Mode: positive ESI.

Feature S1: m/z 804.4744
60-100%:
174.113 [C8H16NO3+]
25-60%:
109.065 [C7H9O+]; 215.128 [C11H19O4+]; 804.476 [C40H70NO15+ (precursor)]
5-25%:
83.050 [C5H7O+]; 127.076 [C7H11O2+]; 132.102 [C6H14NO2+]; 670.546; 752.866
0-5%:
159.813
Call: Likely formula C40H69NO15 ([M+H]+, ion C40H70NO15+). Confidence 0.73. Retention 348 s.

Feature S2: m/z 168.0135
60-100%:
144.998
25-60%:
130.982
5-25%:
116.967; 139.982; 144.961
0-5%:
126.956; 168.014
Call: Likely inorganic or metal-containing ion. Confidence 0.80. Retention 350 s.

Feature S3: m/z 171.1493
60-100%:
89.071 [C3H9N2O+ loss of C6H10]; 171.149 [C9H19N2O+ (precursor)]
25-60%:
72.045 [C3H6NO+ loss of C6H13N]; 148.977
5-25%:
83.086 [C6H11+ loss of C3H8N2O]; 89.940; 100.113 [C6H14N+ loss of C3H5NO]; 130.967; 142.147
0-5%:
107.951
Call: [M+H]+ of C9H18N2O; best candidate, uncertain: 3-Cyclohexyl-1,1-dimethylurea, CN(C)C(=O)NC1CCCCC1. Confidence 0.58. Retention 347 s.
Ranked candidates for C9H18N2O [M+H]+: 3-Cyclohexyl-1,1-dimethylurea, CN(C)C(=O)NC1CCCCC1 0.58; none of these 0.42

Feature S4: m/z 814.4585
60-100%:
127.076 [C7H11O2+]
25-60%:
174.113 [C8H16NO3+]; 814.457 [C41H68NO15+ (precursor)]
5-25%:
83.050 [C5H7O+]; 600.337 [C30H50NO11+]
0-5%:
101.972; 258.123; 372.674
Call: [M+H]+ of C41H67NO15; probably midecamycin, CCC(=O)OC1CC(=O)OC(C)CC=CC=CC(O)C(C)CC(CC=O)C(OC2OC(C)C(OC3CC(C)(O)C(OC(=O)CC)C(C)O3)C(N(C)C)C2O)C1OC or a near isomer. Confidence 0.90. Retention 346 s.
Ranked candidates for C41H67NO15 [M+H]+: midecamycin, CCC(=O)OC1CC(=O)OC(C)CC=CC=CC(O)C(C)CC(CC=O)C(OC2OC(C)C(OC3CC(C)(O)C(OC(=O)CC)C(C)O3)C(N(C)C)C2O)C1OC 0.17; Leucomycin V, 3-acetate 4B-butanoate, CCCC(=O)OC1C(C)OC(OC2C(C)OC(OC3C(CC=O)CC(C)C(O)C=CC=CCC(C)OC(=O)CC(OC(C)=O)C3OC)C(O)C2N(C)C)CC1(C)O 0.09; CCCC(=O)OC1(C)CC(OC2C(C)OC(OC3C(CC=O)CC(C)C(O)C=CC=CCC(C)OC(=O)CC(OC(C)=O)C3OC)C(O)C2N(C)C)OC(C)C1O 0.05; COC1C(OC(C)=O)CC(=O)OC(C)CC=CC=CC(O)C(C)CC(CC=O)C1OC1OC(C)C(OC2CC(C)(O)C(OC(=O)C(C)C)C(C)O2)C(N(C)C)C1O (in silico) 0.03; CCC(=O)OC1C=CC=CCC(C)OC(=O)CC(OC(=O)CC)C(OC)C(OC2OC(C)C(OC3CC(C)(O)C(O)C(C)O3)C(N(C)C)C2O)C(CC=O)CC1C (in silico) 0.03; none of these 0.63

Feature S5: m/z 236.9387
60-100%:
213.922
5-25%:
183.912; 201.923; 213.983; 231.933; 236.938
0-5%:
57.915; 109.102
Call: Likely inorganic or metal-containing ion. Confidence 0.80. Retention 348 s.

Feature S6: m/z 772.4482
60-100%:
109.065 [C7H9O+]; 174.113 [C8H16NO3+]
25-60%:
215.128 [C11H19O4+]; 772.448 [C39H66NO14+ (precursor)]
5-25%:
83.050 [C5H7O+]; 558.327 [C28H48NO10+]
0-5%:
132.102; 197.117; 388.233 [C19H34NO7+]; 540.317 [C28H46NO9+]
Call: Tentatively Leucomycin A5, CCCC(=O)OC1C(C)OC(OC2C(C)OC(OC3C(CC=O)CC(C)C(O)C=CC=CCC(C)OC(=O)CC(O)C3OC)C(O)C2N(C)C)CC1(C)O or a related isomer (C39H65NO14, [M+H]+). Class: Organooxygen compounds. Confidence 0.53. Retention 349 s.
Ranked candidates for C39H65NO14 [M+H]+: Leucomycin A5, CCCC(=O)OC1C(C)OC(OC2C(C)OC(OC3C(CC=O)CC(C)C(O)C=CC=CCC(C)OC(=O)CC(O)C3OC)C(O)C2N(C)C)CC1(C)O 0.34; COC1C(O)CC(=O)OC(C)CC=CC=CC(O)C(C)CC(CC=O)C1OC1OC(C)C(OC2CC(C)(O)C(OC(=O)C(C)C)C(C)O2)C(N(C)C)C1O (in silico) 0.09; none of these 0.57

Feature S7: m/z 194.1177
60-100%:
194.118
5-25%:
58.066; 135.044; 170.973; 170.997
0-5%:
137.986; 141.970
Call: Composition C11H16NO2+; not identified further. This scan alone may not settle the call. Retention 348 s.

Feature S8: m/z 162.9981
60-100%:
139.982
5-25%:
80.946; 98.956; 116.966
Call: Likely inorganic or metal-containing ion. Confidence 0.80. Retention 346 s.

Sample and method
MS platform: Q Exactive HF
Preparation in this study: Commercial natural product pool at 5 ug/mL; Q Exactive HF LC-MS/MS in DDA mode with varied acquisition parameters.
Dose: 5 ug/mL
Material: commercial natural products pool
Method: DDA, NCE 20
Project: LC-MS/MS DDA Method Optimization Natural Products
